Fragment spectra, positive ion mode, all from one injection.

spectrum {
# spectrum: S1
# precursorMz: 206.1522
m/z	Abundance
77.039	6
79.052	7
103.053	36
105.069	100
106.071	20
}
The ion is C13H20NO+. This scan alone may not settle the call. tR 4.9 min.
Assigned peaks: 105.069 C8H9+ | 103.053 C8H7+ | 79.052 C6H7+ | 77.039 C6H5+

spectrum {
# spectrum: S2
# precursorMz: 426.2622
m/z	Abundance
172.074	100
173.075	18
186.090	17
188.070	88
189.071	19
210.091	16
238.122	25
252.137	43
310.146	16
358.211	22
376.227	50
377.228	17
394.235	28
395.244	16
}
Tentative composition C26H36NO4+. tR 5.0 min.
Candidates for C26H35NO4 [M+H]+, with the chance of each: Diprenorphine, COC12CCC3(CC1C(C)(C)O)C1Cc4ccc(O)c5c4C3(CCN1CC1CC1)C2O5 49% | something else 51%
Assigned peaks: 394.235 C25H32NO3+ | 376.227 C25H30NO2+ | 310.146 C19H20NO3+ | 252.137 C17H18NO+ | 238.122 C16H16NO+ | 210.091 C14H12NO+ | 188.070 C11H10NO2+ | 172.074 C11H10NO+

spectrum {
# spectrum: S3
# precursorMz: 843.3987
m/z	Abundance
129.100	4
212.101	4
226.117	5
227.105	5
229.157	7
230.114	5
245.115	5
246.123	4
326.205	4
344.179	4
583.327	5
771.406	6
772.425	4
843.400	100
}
C41H56N8NaO10+; most likely C41H56N8O10 as [M+Na]+. No structure assigned. Another ion of the same compound would help confirm this. tR 4.6 min.

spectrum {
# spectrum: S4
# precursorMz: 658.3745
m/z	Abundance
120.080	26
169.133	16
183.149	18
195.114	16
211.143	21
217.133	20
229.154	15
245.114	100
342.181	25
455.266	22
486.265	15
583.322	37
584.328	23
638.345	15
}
No confident match or formula. tR 4.5 min.

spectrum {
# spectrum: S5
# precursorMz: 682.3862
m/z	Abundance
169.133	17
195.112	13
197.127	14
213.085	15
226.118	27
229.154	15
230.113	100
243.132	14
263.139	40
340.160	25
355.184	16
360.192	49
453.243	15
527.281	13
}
No annotation. tR 4.4 min.

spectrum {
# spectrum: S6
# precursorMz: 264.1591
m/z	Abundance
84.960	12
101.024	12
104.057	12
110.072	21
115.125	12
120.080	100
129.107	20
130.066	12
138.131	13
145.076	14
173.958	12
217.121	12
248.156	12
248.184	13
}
C15H22NO3+; most likely C15H21NO3 as [M+H]+. No structure assigned. Some main peaks are unassigned, so the spectrum may be mixed. tR 5.0 min.

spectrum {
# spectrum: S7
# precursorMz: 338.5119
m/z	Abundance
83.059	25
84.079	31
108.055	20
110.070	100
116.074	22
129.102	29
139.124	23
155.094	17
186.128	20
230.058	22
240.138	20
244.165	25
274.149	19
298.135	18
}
By mass alone: 84.079 C5H10N+. Commonly read as 84.079 (lysine or pipecolate immonium), though other structures fit. tR 5.1 min.

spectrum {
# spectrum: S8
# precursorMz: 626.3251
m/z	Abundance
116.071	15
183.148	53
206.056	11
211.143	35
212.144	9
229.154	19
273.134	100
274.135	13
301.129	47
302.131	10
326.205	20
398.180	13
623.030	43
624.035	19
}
C31H44N7O7+; most likely C31H43N7O7 as [M+H]+. No structure assigned. tR 4.7 min.
Assigned peaks: 229.154 C11H21N2O3+ | 206.056 C9H8N3O3+ | 116.071 C5H10NO2+

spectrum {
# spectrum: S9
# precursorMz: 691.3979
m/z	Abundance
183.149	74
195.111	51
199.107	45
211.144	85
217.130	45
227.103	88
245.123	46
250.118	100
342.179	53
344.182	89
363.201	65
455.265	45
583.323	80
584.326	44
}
No confident match or formula. tR 4.6 min.

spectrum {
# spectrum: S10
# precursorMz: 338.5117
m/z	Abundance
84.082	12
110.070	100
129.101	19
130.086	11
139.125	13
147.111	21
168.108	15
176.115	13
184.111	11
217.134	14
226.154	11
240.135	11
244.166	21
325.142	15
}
By mass alone: 84.082 C5H10N+. tR 4.5 min.

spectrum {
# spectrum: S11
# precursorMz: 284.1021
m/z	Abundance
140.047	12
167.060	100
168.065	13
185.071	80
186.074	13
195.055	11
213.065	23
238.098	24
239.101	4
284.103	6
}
[M+H]+ of C15H13N3O3; best candidate, uncertain: 2-(9H-pyrido[3,4-b]indole-3-carbonylamino)propanoic acid, CC(NC(=O)c1cc2c(cn1)[nH]c1ccccc12)C(=O)O. Class: Indoles and derivatives. tR 5.0 min.
Candidates for C15H13N3O3 [M+H]+, with the chance of each: 2-(9H-pyrido[3,4-b]indole-3-carbonylamino)propanoic acid, CC(NC(=O)c1cc2c(cn1)[nH]c1ccccc12)C(=O)O 50% | CC(NC(=O)c1nccc2c1[nH]c1ccccc12)C(=O)O (in silico) 8% | something else 42%
Assigned peaks: 284.103 precursor | 238.098 C14H12N3O+ | 213.065 C12H9N2O2+ | 195.055 C12H7N2O+ | 185.071 C11H9N2O+ | 167.060 C11H7N2+

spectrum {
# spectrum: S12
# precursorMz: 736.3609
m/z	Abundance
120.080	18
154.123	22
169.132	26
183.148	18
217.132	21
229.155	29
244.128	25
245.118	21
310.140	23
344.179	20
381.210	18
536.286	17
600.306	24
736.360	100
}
Tentative composition C38H50N5O10+. This scan alone may not settle the call. tR 4.4 min.
Assigned peaks: 736.360 precursor | 310.140 C14H20N3O5+ | 245.118 C15H17O3+ | 229.155 C11H21N2O3+ | 154.123 C9H16NO+ | 120.080 C8H10N+

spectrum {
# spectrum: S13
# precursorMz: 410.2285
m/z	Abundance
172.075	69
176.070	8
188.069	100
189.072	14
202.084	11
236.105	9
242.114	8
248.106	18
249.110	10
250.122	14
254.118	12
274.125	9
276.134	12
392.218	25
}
Formula candidates: C18H37NO7P+ 0.59; C20H32N3O6+ 0.40. If right, neutral C18H36NO7P, [M+H]+. If C18H37NO7P+: assigned ions: 392.218 C18H35NO6P+, 276.134 C12H23NO4P+, 254.118 C9H21NO5P+, 250.122 C10H21NO4P+, 248.106 C10H19NO4P+, 242.114 C8H21NO5P+, 236.105 C9H19NO4P+, 176.070 C10H10NO2+. Mass differences fit H2O to 392.218. tR 4.8 min.

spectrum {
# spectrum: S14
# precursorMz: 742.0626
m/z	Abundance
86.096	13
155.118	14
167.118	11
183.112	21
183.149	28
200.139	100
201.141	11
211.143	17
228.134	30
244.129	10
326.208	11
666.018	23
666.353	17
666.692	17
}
By mass alone: 86.096 C5H12N+. tR 4.6 min.

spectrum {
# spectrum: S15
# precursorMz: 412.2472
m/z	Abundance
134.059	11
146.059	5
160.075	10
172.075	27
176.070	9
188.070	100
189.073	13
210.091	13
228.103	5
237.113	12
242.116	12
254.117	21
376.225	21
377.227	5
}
C25H34NO4+; most likely C25H33NO4 as [M+H]+. No structure assigned. tR 4.9 min.
Assigned peaks: 376.225 C25H30NO2+ | 254.117 C16H16NO2+ | 242.116 C15H16NO2+ | 237.113 C13H17O4+ | 228.103 C14H14NO2+ | 210.091 C14H12NO+ | 188.070 C11H10NO2+ | 176.070 C10H10NO2+ | 172.075 C11H10NO+ | 160.075 C10H10NO+ | 146.059 C9H8NO+ | 134.059 C8H8NO+

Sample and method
Source given for the study: environmental samples
Instrument: maXis
Preparation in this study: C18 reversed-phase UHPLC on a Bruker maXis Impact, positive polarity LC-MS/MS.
Material: bacterial isolate
Setting: cave
Title: Cave Bacteria Metabolic Profiling
